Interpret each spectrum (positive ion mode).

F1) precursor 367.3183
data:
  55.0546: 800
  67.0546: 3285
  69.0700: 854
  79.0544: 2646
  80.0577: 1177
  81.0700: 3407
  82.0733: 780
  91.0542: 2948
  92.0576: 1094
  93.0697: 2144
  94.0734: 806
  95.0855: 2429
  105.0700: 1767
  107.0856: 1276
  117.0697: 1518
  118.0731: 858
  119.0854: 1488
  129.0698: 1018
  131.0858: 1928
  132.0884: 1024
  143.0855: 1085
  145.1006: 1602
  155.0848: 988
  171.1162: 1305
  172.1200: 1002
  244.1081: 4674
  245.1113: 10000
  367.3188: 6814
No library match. Formula: undetermined. By mass alone: 143.0855 C11H11+, 131.0858 C10H11+, 129.0698 C10H9+, 119.0854 C9H11+, 117.0697 C9H9+, 107.0856 C8H11+, 105.0700 C8H9+, 95.0855 C7H11+, 93.0697 C7H9+, 91.0542 C7H7+, 81.0700 C6H9+, 79.0544 C6H7+, 69.0700 C5H9+, 67.0546 C5H7+, 55.0546 C4H7+. Elutes at 268 s.

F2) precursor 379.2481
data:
  67.0546: 2377  # C5H7+
  69.0702: 1577  # C5H9+
  71.0858: 1296  # C5H11+
  79.0544: 1821  # C6H7+
  81.0336: 2629  # C5H5O+
  81.0700: 1436  # C6H9+
  83.0491: 1221  # C5H7O+
  91.0542: 1606  # C7H7+
  93.0699: 2236  # C7H9+
  95.0491: 3542  # C6H7O+
  99.0806: 1160  # C6H11O+
  105.0698: 1516  # C8H9+
  107.0492: 1732  # C7H7O+
  107.0855: 2739  # C8H11+
  117.0699: 1558  # C9H9+
  121.1009: 1613
  131.0855: 3086  # C10H11+
  133.0647: 3159  # C9H9O+
  133.1010: 1271  # C10H13+
  135.0803: 1257  # C9H11O+
  149.0960: 5483  # C10H13O+
  151.1117: 10000  # C10H15O+
  159.0804: 2151  # C11H11O+
  177.0909: 3635  # C11H13O2+
  195.1013: 1436  # C11H15O3+
  247.1327: 1196  # C15H19O3+
  343.2259: 906  # C22H31O3+
  379.2469: 1085  # precursor
C22H35O5+; most likely C22H34O5 as [M+H]+. No structure assigned. Elutes at 282 s.

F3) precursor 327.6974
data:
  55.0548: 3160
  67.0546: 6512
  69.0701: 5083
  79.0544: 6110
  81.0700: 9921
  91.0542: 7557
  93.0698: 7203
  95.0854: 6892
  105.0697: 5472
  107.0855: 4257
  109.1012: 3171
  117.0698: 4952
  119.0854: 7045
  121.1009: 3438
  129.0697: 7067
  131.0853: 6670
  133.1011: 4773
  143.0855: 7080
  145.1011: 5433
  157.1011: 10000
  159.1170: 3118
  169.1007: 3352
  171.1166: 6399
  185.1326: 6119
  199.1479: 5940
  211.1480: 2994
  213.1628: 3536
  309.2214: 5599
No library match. Formula: undetermined. By mass alone: 119.0854 C9H11+, 117.0698 C9H9+, 109.1012 C8H13+, 107.0855 C8H11+, 105.0697 C8H9+, 95.0854 C7H11+, 93.0698 C7H9+, 91.0542 C7H7+, 81.0700 C6H9+, 79.0544 C6H7+, 69.0701 C5H9+, 67.0546 C5H7+. Elutes at 294 s.

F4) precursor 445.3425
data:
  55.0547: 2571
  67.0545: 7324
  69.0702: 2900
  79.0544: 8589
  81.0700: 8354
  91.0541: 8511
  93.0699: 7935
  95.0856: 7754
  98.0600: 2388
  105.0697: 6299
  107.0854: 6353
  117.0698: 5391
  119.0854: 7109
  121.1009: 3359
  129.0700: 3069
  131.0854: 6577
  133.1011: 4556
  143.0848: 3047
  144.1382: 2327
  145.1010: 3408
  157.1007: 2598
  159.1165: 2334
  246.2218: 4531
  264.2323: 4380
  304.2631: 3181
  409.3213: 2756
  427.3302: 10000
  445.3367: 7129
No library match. Formula: undetermined. Losses from the precursor: 2 H2O to 409.3213. By mass alone: 159.1165 C12H15+, 157.1007 C12H13+, 145.1010 C11H13+, 144.1382 C8H18NO+, 133.1011 C10H13+, 131.0854 C10H11+, 129.0700 C10H9+, 119.0854 C9H11+, 117.0698 C9H9+, 107.0854 C8H11+, 105.0697 C8H9+, 98.0600 C5H8NO+, 95.0856 C7H11+, 93.0699 C7H9+, 91.0541 C7H7+, 81.0700 C6H9+, 79.0544 C6H7+, 69.0702 C5H9+, 67.0545 C5H7+. Elutes at 284 s.

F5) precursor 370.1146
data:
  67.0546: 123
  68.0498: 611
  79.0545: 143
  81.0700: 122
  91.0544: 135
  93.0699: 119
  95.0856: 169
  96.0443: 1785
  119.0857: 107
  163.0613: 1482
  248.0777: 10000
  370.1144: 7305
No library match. Formula: undetermined. By mass alone: 96.0443 C5H6NO+, 68.0498 C4H6N+. Elutes at 290 s.

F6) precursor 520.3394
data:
  60.0813: 312
  67.0545: 103
  86.0965: 1154  # C5H12N+
  93.0696: 106
  104.0705: 148
  104.1069: 10000  # C5H14NO+
  116.1069: 157
  124.9996: 353
  184.0732: 1577  # C5H15NO4P+
  366.1451: 226
  502.3282: 1543  # C26H49NO6P+
A weak lead: LPC 18:2, C26H50NO7P, [M+H]+. Elutes at 294 s.

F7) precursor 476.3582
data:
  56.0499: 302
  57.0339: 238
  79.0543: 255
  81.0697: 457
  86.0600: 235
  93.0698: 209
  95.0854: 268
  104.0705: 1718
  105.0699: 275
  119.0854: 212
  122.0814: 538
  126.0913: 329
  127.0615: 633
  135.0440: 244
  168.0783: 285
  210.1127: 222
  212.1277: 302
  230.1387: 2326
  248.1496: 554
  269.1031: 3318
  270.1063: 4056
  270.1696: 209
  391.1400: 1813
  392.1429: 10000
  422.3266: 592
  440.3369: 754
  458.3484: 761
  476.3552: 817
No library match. Formula: undetermined. By mass alone: 122.0814 C4H12NO3+, 104.0705 C4H10NO2+. Elutes at 279 s.

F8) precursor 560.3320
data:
  60.0811: 161
  71.0732: 143
  86.0965: 2196  # C5H12N+
  104.1069: 10000  # C5H14NO+
  146.9817: 761  # C2H5NaO4P+
  377.2663: 519  # C21H38NaO4+
  387.1549: 182
  501.2582: 5850  # C23H43NaO8P+
  560.3315: 755  # precursor
Probably LPC 18:1;O, C26H52NO8P, as [M+Na]+. Elutes at 278 s.

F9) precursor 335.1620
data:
  55.0547: 513  # C4H7+
  57.0339: 676  # C3H5O+
  57.0704: 324
  67.0545: 2076  # C5H7+
  69.0702: 978  # C5H9+
  79.0544: 1511  # C6H7+
  81.0700: 6665  # C6H9+
  83.0855: 844  # C6H11+
  85.0650: 267
  91.0541: 597  # C7H7+
  93.0698: 2374  # C7H9+
  95.0855: 3486  # C7H11+
  97.0646: 312
  97.1008: 565  # C7H13+
  98.9841: 6348
  105.0698: 374
  107.0854: 1860  # C8H11+
  109.0647: 1659  # C7H9O+
  109.1009: 510  # C8H13+
  119.0854: 377
  121.1011: 3699
  131.0855: 494  # C10H11+
  133.1012: 285
  135.1166: 555  # C10H15+
  145.1009: 422  # C11H13+
  155.0103: 10000
  163.1480: 2920  # C12H19+
  317.2093: 335
Ion formula probably C20H24NaO3+. Another ion of the same compound would help confirm this. Elutes at 296 s.

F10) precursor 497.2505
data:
  54.0296: 67
  93.0696: 85
  95.0853: 100
  95.1045: 81
  100.0500: 97
  120.0554: 193
  135.0441: 110
  135.0664: 799
  136.0501: 78
  138.0648: 85
  139.1113: 190
  219.0983: 196
  257.1031: 3330
  284.1159: 104
  285.0970: 183
  298.1302: 529
  341.1357: 5571  # C13H26O8P+
  479.2373: 345
  497.2499: 10000  # precursor
A weak lead: LPG 16:2;O, C22H41O10P, [M+H]+. A better scan would help confirm this. Elutes at 286 s.

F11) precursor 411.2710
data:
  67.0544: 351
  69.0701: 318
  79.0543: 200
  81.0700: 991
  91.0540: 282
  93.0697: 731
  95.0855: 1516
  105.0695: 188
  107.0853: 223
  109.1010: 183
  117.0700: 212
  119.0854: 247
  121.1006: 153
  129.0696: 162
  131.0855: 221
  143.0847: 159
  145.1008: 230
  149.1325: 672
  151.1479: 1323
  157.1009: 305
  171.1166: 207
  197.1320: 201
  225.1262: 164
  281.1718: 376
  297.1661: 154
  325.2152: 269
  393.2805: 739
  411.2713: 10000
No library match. Ranked ion formulas (unconfirmed): C21H40NaO6+ 0.09. By mass alone: 171.1166 C13H15+, 157.1009 C12H13+, 151.1479 C11H19+, 149.1325 C11H17+, 145.1008 C11H13+, 131.0855 C10H11+, 129.0696 C10H9+, 119.0854 C9H11+, 117.0700 C9H9+, 109.1010 C8H13+, 107.0853 C8H11+, 105.0695 C8H9+, 95.0855 C7H11+, 93.0697 C7H9+, 91.0540 C7H7+, 81.0700 C6H9+, 79.0543 C6H7+, 69.0701 C5H9+, 67.0544 C5H7+. Elutes at 288 s.

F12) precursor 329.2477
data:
  55.0547: 555  # C4H7+
  67.0545: 849  # C5H7+
  69.0701: 749  # C5H9+
  79.0544: 733  # C6H7+
  81.0700: 1004  # C6H9+
  91.0542: 705  # C7H7+
  93.0698: 755  # C7H9+
  95.0856: 729  # C7H11+
  105.0697: 746  # C8H9+
  117.0697: 1703  # C9H9+
  119.0856: 634  # C9H11+
  129.0697: 1053  # C10H9+
  131.0854: 3765  # C10H11+
  133.1010: 443  # C10H13+
  143.0855: 1279  # C11H11+
  145.1011: 2279  # C11H13+
  157.1010: 821  # C12H13+
  159.1169: 771  # C12H15+
  171.1166: 611  # C13H15+
  173.1321: 547  # C13H17+
  185.1325: 449  # C14H17+
  187.1479: 658  # C14H19+
  201.1635: 1017  # C15H21+
  213.1637: 433  # C16H21+
  215.1794: 614  # C16H23+
  227.1791: 461  # C17H23+
  311.2363: 746  # C22H31O+
  329.2473: 10000  # precursor
Probably FA 22:5;O, C22H34O3, as [M+H-H2O]+. Elutes at 292 s.

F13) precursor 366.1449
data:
  67.0546: 529  # C5H7+
  69.0702: 194
  79.0543: 226
  81.0699: 339  # C6H9+
  91.0540: 300
  93.0697: 386  # C7H9+
  95.0855: 507  # C7H11+
  105.0698: 341  # C8H9+
  107.0854: 235
  109.1017: 169
  117.0696: 253
  119.0853: 262
  129.0697: 281
  131.0852: 407  # C10H11+
  133.1009: 225
  135.0438: 835  # C8H7O2+
  143.0852: 163
  145.1010: 248
  157.1010: 192
  159.1171: 189
  161.0591: 201
  171.1164: 228
  173.1327: 163
  186.1021: 291
  216.1130: 580  # C12H14N3O+
  242.0923: 229
  244.1079: 7837  # C13H14N3O2+
  366.1444: 10000  # precursor
[M+H]+ of C20H19N3O4; best candidate, uncertain: Leucettamine A, Cn1c(Cc2ccc3c(c2)OCO3)c(Cc2ccc3c(c2)OCO3)[nH]c1=N. Likely class: Benzodioxoles. Elutes at 282 s.
Ranked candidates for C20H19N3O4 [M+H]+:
  Leucettamine A, Cn1c(Cc2ccc3c(c2)OCO3)c(Cc2ccc3c(c2)OCO3)[nH]c1=N: 0.62
  other: 0.38

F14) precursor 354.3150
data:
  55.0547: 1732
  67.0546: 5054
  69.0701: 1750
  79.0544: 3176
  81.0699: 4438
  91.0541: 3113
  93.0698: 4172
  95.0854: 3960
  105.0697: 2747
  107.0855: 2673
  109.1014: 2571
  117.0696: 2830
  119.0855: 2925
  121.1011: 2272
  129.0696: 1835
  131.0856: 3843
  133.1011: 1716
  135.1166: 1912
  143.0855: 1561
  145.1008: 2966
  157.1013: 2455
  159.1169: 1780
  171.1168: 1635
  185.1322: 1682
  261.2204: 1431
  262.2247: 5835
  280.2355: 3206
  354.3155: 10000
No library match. Formula: undetermined. By mass alone: 171.1168 C13H15+, 159.1169 C12H15+, 157.1013 C12H13+, 145.1008 C11H13+, 143.0855 C11H11+, 135.1166 C10H15+, 133.1011 C10H13+, 131.0856 C10H11+, 129.0696 C10H9+, 119.0855 C9H11+, 117.0696 C9H9+, 109.1014 C8H13+, 107.0855 C8H11+, 105.0697 C8H9+, 95.0854 C7H11+, 93.0698 C7H9+, 91.0541 C7H7+, 81.0699 C6H9+, 79.0544 C6H7+, 69.0701 C5H9+, 67.0546 C5H7+. Elutes at 274 s.

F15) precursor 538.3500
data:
  60.0812: 399
  86.0964: 1156  # C5H12N+
  104.1069: 10000  # C5H14NO+
  124.9996: 447  # C2H6O4P+
  184.0731: 1492  # C5H15NO4P+
  438.2611: 414  # C20H41NO7P+
  520.3400: 194
  538.3496: 380  # precursor
Probably LPC 18:1;O, C26H52NO8P, as [M+H]+. Elutes at 281 s.

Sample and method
Source given for the study: environmental samples
Instrument: Q Exactive
Study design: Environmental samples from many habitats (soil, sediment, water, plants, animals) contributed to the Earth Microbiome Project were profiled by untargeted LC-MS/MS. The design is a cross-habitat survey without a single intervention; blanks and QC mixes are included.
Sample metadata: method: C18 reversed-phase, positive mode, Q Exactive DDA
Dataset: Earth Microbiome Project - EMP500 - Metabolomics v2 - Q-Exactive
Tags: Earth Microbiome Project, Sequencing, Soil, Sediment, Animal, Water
